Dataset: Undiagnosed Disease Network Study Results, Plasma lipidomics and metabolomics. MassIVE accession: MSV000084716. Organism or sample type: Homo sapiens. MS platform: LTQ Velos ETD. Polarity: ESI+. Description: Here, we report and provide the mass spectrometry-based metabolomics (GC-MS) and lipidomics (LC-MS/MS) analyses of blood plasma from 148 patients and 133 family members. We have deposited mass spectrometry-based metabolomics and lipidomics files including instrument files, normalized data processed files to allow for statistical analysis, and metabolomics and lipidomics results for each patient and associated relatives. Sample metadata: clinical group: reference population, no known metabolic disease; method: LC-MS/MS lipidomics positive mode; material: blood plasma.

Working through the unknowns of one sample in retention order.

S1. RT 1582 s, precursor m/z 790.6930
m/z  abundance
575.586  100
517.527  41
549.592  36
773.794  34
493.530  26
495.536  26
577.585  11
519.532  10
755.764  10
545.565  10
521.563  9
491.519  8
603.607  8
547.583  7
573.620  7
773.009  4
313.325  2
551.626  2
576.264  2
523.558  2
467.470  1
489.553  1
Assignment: Ion formula probably C49H92NO6+. This scan alone may not settle the call.

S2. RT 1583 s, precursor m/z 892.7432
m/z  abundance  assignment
547.509  100  C36H67O3+
875.759  56
573.542  22  C42H69+
619.561  15
621.520  13
647.556  11
595.513  9
571.538  8
311.284  8
597.522  7
545.597  6
593.550  6  C38H73O4+
317.262  5
857.744  4
293.264  3
577.507  3
285.233  2
635.528  2
591.526  2
599.545  2
549.476  2
575.558  2
Assignment: Ion formula probably C57H98NO6+.

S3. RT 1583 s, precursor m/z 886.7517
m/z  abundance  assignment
575.505  100  C37H67O4+
577.520  27  C37H69O4+
313.275  14  C19H37O3+
95.086  10  C7H11+
109.101  8  C8H13+
239.238  6  C16H31O+
123.117  5  C9H15+
309.204  5
121.102  4  C9H13+
337.275  4  C21H37O3+
137.133  4  C10H17+
263.238  4
97.101  4
135.117  3
339.290  3
93.070  3
259.207  3
149.133  3
265.253  3
184.074  3
133.101  3
107.086  3
Assignment: Likely formula C55H96O7 ([M+NH4]+, ion C55H100NO7+). Class: Glycerolipids. (p = 0.88)

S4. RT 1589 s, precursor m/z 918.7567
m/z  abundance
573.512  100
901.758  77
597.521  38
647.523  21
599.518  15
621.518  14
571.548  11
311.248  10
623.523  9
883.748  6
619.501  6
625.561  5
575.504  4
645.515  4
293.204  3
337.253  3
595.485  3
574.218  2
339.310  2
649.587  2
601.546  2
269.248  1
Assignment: Ion formula probably C59H100NO6+.

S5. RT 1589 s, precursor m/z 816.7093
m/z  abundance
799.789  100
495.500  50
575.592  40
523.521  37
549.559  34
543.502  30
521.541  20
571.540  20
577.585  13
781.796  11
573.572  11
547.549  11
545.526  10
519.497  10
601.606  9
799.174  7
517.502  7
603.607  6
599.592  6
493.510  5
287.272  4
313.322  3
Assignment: Ion formula probably C51H94NO6+. This scan alone may not settle the call.

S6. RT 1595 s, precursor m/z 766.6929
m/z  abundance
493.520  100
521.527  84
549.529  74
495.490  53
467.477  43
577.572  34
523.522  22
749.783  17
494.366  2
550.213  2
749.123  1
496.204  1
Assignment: Ion formula probably C47H92NO6+. This scan alone may not settle the call.

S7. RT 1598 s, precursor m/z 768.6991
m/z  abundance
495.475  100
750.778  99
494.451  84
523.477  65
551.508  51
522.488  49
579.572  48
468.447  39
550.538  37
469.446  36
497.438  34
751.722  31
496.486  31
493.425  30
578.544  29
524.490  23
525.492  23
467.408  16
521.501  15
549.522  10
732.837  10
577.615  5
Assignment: Ion formula probably C47H92NO6+. What was isolated is the M+2 isotope of that ion.

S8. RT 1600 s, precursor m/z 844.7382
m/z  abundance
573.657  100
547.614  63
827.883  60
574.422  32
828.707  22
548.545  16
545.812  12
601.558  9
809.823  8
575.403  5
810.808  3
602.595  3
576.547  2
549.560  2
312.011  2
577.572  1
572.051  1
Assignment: The ion is C53H98NO6+. This scan alone may not settle the call.

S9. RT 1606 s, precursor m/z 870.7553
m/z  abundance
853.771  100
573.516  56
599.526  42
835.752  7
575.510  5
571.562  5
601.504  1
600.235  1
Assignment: Ion formula probably C55H100NO6+. Some main peaks are unassigned, so the spectrum may be mixed.

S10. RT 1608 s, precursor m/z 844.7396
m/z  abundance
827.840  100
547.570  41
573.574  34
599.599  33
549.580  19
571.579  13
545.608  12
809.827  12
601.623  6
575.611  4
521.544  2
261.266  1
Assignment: The ion is C53H98NO6+. This scan alone may not settle the call.

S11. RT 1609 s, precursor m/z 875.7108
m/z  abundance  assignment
595.522  100
621.540  78
597.543  21
593.563  19  C40H74NaO+
573.611  7
596.454  6
599.600  5  C38H79O4+
622.529  4
Assignment: Ion formula probably C55H96NaO6+.

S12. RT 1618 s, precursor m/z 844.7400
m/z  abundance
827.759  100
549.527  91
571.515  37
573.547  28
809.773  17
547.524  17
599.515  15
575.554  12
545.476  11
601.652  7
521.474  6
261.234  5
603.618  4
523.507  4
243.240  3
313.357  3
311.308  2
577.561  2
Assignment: Ion formula probably C53H98NO6+.

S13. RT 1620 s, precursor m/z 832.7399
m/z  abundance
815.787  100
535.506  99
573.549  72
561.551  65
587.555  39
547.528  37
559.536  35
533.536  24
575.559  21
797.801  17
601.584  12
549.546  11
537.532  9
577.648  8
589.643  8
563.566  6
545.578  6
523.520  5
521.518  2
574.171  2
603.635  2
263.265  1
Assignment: Ion formula probably C52H98NO6+.

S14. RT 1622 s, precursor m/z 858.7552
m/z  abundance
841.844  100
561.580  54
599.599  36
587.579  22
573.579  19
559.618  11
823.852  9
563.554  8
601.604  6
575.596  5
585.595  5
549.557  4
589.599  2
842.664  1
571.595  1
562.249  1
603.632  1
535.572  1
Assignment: Ion formula probably C54H100NO6+.

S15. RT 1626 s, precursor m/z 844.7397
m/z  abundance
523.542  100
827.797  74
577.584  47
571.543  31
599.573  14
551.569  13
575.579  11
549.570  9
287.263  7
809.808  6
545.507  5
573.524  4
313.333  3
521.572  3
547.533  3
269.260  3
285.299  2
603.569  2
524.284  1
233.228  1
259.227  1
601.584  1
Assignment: Ion formula probably C53H98NO6+. This scan alone may not settle the call.

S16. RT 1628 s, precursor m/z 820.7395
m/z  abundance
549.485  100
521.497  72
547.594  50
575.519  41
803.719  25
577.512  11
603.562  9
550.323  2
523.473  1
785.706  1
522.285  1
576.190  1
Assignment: The ion is C51H98NO6+.

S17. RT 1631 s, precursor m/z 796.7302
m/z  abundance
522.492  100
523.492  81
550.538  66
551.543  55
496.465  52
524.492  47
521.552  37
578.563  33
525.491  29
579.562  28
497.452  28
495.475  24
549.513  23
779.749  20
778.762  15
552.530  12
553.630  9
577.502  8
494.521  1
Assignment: Ion formula probably C49H96NO6+. What was isolated is the M+2 isotope of that ion.

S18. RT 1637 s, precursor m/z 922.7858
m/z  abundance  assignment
905.784  100  C59H103NO5+•
575.499  65
601.548  57
603.526  31  C38H69NO4+•
623.525  22  C38H71O6+
649.556  18  C44H73O3+
625.545  17  C41H71NO3+•
599.569  7
651.538  7  C43H71O4+
887.775  7
549.489  6  C35H65O4+
313.277  5
627.533  4
339.312  4
621.569  3
287.286  3
576.112  2
577.516  2
337.357  2
285.312  2
269.199  2
295.321  2
Assignment: Ion formula probably C59H104NO6+. (p = 0.79)

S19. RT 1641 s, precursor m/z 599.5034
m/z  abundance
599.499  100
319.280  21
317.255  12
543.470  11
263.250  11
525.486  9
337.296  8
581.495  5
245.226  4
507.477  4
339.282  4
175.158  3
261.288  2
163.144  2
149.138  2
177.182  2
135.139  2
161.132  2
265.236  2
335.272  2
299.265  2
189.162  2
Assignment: Losses from the precursor: H2O to 581.495. Fragments with one fitting formula: 163.144 C7H19N2O2+.

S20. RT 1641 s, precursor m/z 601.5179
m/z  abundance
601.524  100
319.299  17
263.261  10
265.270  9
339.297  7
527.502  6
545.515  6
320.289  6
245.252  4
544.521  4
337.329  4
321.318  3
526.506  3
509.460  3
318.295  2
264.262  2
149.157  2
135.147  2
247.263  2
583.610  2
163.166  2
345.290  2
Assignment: Ion formula probably C39H69O4+. This scan alone may not settle the call.

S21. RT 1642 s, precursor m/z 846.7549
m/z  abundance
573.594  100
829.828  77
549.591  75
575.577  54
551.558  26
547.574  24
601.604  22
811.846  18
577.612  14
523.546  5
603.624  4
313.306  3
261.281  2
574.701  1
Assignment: Ion formula probably C53H100NO6+. This scan alone may not settle the call.

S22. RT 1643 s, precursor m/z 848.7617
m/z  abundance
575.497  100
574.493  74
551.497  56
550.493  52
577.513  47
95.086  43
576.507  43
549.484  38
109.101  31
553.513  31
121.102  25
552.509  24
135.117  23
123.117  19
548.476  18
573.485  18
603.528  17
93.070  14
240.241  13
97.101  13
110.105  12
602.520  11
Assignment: The ion is C53H100NO6+. What was isolated is the M+2 isotope of that ion.
